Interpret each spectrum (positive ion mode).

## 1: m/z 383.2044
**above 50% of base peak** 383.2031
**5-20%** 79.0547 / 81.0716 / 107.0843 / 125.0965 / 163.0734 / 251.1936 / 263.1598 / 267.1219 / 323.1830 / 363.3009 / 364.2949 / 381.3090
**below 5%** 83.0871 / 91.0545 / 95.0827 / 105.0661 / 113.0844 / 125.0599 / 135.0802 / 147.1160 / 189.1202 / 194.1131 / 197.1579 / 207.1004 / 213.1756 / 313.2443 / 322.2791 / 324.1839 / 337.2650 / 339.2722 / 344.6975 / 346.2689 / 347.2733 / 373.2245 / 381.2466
Best ion formula, uncertain: C16H27N6O5+. The call may need more than this one scan. RT = 4.0 min

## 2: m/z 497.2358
**above 50% of base peak** 497.2360 [precursor]
**20-50%** 437.2148 [C21H34NaO8+ (C2H4O2 lost)]
**5-20%** 119.0854 [C9H11+] / 133.1020 [C10H13+] / 171.1375 [C10H19O2+] / 175.1478 [C13H19+] / 495.2562
**below 5%** 79.0551 [C6H7+] / 83.0842 / 91.0553 / 93.0706 [C7H9+] / 95.0852 [C7H11+] / 96.0908 / 101.0606 [C5H9O2+] / 105.0700 [C8H9+] / 107.0860 [C8H11+] / 109.1003 [C8H13+] / 117.0694 [C9H9+] / 120.0900 / 121.1014 [C9H13+] / 129.0664 / 130.0788 / 131.0845 / 135.1160 [C10H15+] / 145.1012 [C11H13+] / 146.1049 / 147.1156 / 172.1375 / 176.1515 / 193.1573 [C11H22NaO+] / 257.1497 / 317.1700 / 377.1935 [C19H30NaO6+] / 435.2356 [C22H36NaO7+ (CH2O3 lost)] / 436.2364 / 438.2203
Best ion formula, uncertain: C23H38NaO10+. RT = 4.0 min

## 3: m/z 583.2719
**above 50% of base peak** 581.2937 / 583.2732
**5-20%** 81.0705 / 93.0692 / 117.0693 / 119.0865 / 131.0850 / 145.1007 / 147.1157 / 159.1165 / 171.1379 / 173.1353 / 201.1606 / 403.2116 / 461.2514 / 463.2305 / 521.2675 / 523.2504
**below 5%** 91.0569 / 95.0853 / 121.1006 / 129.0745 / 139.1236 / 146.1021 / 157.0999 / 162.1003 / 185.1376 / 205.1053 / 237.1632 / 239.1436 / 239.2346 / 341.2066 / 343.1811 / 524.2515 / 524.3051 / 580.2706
Neutral losses: C2H4O2 to 523.2504. By mass alone: 159.1165 C12H15+, 145.1007 C11H13+, 139.1236 C8H15N2+, 131.0850 C10H11+, 121.1006 C9H13+, 117.0693 C9H9+, 95.0853 C7H11+, 93.0692 C7H9+, 81.0705 C6H9+. RT = 4.1 min

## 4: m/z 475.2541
**above 50% of base peak** 175.1480 [C13H19+]
**20-50%** 473.2362
**5-20%** 95.0861 [C7H11+] / 105.0690 [C8H9+] / 107.0868 / 119.0843 / 120.0912 / 133.1022 [C10H13+] / 147.1183 / 176.1513 / 233.1931 / 293.2266 [C22H29+] / 303.1057 / 401.2178 [C20H33O8+ (C3H6O2 lost)] / 473.3496
**below 5%** 81.0714 / 93.0699 [C7H9+] / 95.0505 / 98.0943 / 109.1007 [C8H13+] / 121.1059 / 123.1200 / 134.0527 / 141.0936 / 177.1574 / 182.0773 / 193.1500 / 218.1939 / 323.2594 / 457.2602 / 472.3494
Best ion formula, uncertain: C23H39O10+. RT = 4.1 min

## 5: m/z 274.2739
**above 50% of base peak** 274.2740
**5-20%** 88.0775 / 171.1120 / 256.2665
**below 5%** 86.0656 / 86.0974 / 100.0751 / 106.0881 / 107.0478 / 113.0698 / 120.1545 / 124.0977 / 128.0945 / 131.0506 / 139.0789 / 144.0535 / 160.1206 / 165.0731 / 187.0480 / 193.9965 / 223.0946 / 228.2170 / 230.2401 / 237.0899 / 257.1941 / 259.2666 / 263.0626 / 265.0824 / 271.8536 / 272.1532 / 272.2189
Best ion formula, uncertain: C16H36NO2+. RT = 4.1 min

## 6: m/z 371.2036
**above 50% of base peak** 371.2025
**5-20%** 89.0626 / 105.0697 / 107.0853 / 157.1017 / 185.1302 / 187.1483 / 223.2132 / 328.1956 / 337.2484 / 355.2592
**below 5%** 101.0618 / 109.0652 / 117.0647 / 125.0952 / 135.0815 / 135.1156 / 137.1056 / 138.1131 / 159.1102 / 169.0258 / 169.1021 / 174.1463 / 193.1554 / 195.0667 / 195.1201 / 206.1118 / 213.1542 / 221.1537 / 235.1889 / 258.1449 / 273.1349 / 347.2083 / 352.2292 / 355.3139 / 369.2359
By mass alone: 169.1021 C13H13+, 157.1017 C12H13+, 109.0652 C7H9O+, 107.0853 C8H11+, 105.0697 C8H9+. RT = 4.1 min

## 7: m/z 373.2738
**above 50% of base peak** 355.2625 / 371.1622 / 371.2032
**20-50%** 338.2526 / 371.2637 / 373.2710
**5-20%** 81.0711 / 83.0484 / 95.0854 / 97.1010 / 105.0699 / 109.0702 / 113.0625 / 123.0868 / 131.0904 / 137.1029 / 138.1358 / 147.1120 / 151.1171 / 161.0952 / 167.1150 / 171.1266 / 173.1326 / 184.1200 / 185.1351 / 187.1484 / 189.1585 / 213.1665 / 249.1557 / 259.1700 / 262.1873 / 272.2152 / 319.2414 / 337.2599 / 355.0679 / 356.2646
The ion is C24H37O3+. Some main peaks are unassigned, so the spectrum may be mixed. RT = 4.1 min

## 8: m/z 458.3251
**above 50% of base peak** 458.3268 [precursor]
**20-50%** 440.3149 [C26H43NNaO3+ (H2O lost)]
**5-20%** 89.0604 / 441.3153
**below 5%** 81.0701 [C6H9+] / 98.9830 / 107.0901 / 111.0786 [C5H12NaO+] / 119.0868 / 121.0995 / 128.1045 / 135.1170 [C10H15+] / 143.0874 / 145.1021 [C11H13+] / 149.1322 [C11H17+] / 155.0857 [C12H11+] / 161.1302 / 163.1044 / 171.0836 / 177.1619 / 199.1253 / 201.1656 / 219.1278 / 226.1326 [C14H19NaO+•] / 230.0523 / 239.1625 [C12H24NaO3+] / 245.1561 / 258.1617 / 307.2450 / 309.2306 [C18H31NO3+•] / 339.1356 / 396.3179 / 422.3004 / 439.3517 / 456.2613 / 456.3504
[M+Na]+ of C26H45NO4; best candidate, uncertain: CCCCCC(O)C=CC1CCC(=O)C1CCCCCCC(=O)N1CCCCC1CO. RT = 4.2 min.
Structure candidates for C26H45NO4 [M+Na]+, most likely first: CCCCCC(O)C=CC1CCC(=O)C1CCCCCCC(=O)N1CCCCC1CO 68% | something else 32%

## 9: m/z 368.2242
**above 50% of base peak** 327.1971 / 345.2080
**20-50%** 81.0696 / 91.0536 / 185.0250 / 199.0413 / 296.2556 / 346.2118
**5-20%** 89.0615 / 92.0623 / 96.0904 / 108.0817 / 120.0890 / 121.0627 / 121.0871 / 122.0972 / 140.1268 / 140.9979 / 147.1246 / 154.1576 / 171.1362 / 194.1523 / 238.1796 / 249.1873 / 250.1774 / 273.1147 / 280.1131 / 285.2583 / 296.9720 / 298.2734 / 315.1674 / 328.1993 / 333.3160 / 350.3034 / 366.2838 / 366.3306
By mass alone: 147.1246 C5H15N4O+, 122.0972 C8H12N+, 91.0536 C7H7+, 81.0696 C6H9+. Commonly read as 91.0536 (benzyl or tropylium), though other structures fit. RT = 4.2 min

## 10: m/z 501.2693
**above 50% of base peak** 201.1631 [C15H21+]
**20-50%** 145.1020 [C11H13+]
**5-20%** 79.0562 / 81.0704 [C6H9+] / 93.0713 / 95.0865 [C7H11+] / 107.0875 / 115.0545 [C9H7+] / 117.0707 [C9H9+] / 119.0860 [C9H11+] / 147.1196 / 157.1003 / 159.1174 [C12H15+] / 173.1325 [C13H17+] / 199.1373 / 202.1680 / 259.2094
**below 5%** 83.0868 / 85.0674 / 91.0531 / 111.0771 / 118.0766 / 123.1174 / 128.0635 / 129.0690 / 130.0809 / 131.0822 / 172.1214 / 199.1717 / 219.1789 / 499.2593 / 499.3119
Likely formula C25H40O10 ([M+H]+, ion C25H41O10+). RT = 4.2 min

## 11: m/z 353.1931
**above 50% of base peak** 353.1931 [precursor]
**5-20%** 95.0852 [C7H11+] / 151.1448 / 233.1521 [C13H22NaO2+] / 293.1729 [C15H26NaO4+ (C2H4O2 lost)] / 294.1775
**below 5%** 81.0702 [C6H9+] / 82.0760 / 83.0868 / 93.0690 [C7H9+] / 96.0859 / 102.0548 / 109.0590 / 109.1009 [C8H13+] / 121.0536 / 121.0936 / 128.0622 / 131.0868 / 133.0968 / 137.1310 / 147.1109 / 149.1313 / 155.1121 / 158.8389 / 171.1421 / 173.1328 [C13H17+] / 177.1633 [C13H21+] / 188.0676 / 193.1201 [C10H18NaO2+] / 195.1793 / 223.1551 [C10H23O5+] / 230.1387 / 293.3166 / 306.9353 / 333.2590 / 351.2133
Best ion formula, uncertain: C17H30NaO6+. RT = 4.2 min

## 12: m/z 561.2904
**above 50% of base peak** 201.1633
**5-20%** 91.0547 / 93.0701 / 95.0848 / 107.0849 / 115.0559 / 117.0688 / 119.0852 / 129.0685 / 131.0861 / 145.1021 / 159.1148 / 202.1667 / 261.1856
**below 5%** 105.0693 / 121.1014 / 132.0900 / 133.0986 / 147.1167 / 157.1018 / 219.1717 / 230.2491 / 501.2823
By mass alone: 131.0861 C10H11+, 119.0852 C9H11+, 107.0849 C8H11+, 93.0701 C7H9+, 91.0547 C7H7+. RT = 4.2 min

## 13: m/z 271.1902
**above 50% of base peak** 95.0866 [C7H11+] / 151.1488 [C11H19+]
**20-50%** 81.0702 [C6H9+] / 109.1000 / 252.2289
**5-20%** 83.0873 / 96.0880 / 110.1020 / 165.1660 / 180.0327
**below 5%** 84.0799 / 88.0783 / 89.0800 / 97.1001 / 99.0815 [C6H11O+] / 105.0451 / 124.1246 / 136.9305 / 152.1522 / 161.1282 / 169.1597 [C11H21O+] / 181.0812 / 185.1107 / 191.1756 / 203.0806 / 217.1900 / 235.2032 / 253.2268 / 254.2440 / 255.1421 / 269.2229
Likely formula C15H26O4 ([M+H]+, ion C15H27O4+). This scan alone may not settle the call. RT = 4.2 min

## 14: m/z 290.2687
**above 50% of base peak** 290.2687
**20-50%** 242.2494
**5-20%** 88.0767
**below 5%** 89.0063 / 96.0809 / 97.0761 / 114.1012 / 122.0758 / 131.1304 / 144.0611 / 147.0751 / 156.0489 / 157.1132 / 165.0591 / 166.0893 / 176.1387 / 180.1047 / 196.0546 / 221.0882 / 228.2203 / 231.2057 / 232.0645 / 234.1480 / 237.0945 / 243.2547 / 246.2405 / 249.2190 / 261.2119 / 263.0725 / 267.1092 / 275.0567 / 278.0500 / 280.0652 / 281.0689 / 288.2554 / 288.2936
The ion is C16H36NO3+. This scan alone may not settle the call. RT = 4.2 min

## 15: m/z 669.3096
**above 50% of base peak** 669.3098 [precursor]
**5-20%** 95.0863 [C7H11+] / 117.0687 / 119.0852 [C9H11+] / 129.0699 [C10H9+] / 131.0859 [C10H11+] / 145.1011 [C11H13+] / 157.0999 / 171.1193 / 199.1707 / 227.1787 [C17H23+] / 369.2018 / 489.2504 / 609.2836 / 667.3258
**below 5%** 79.0537 [C6H7+] / 91.0555 / 93.0698 [C7H9+] / 95.0488 [C6H7O+] / 105.0699 [C8H9+] / 115.0568 / 133.1013 [C10H13+] / 135.1138 / 143.0857 [C11H11+] / 159.1169 [C12H15+] / 172.1215 / 173.1305 / 184.1229 / 185.1331 [C14H17+] / 199.1413 / 228.1788 / 429.2265 [C23H34NaO6+] / 487.2680 / 549.2645 / 610.2972 / 667.4159
Best ion formula, uncertain: C31H50NaO14+. This scan alone may not settle the call. RT = 4.4 min

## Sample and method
Organism or sample type: Homo sapiens
MS platform: maXis
Study design: Stool or swab samples from American Gut Project participants were compared by dietary plant diversity: people eating more than 30 types of plants per week versus fewer than 10. Untargeted LC-MS data were processed with MZmine for feature-based molecular networking.
Sample metadata: method: maXis QTOF LC-MS
Data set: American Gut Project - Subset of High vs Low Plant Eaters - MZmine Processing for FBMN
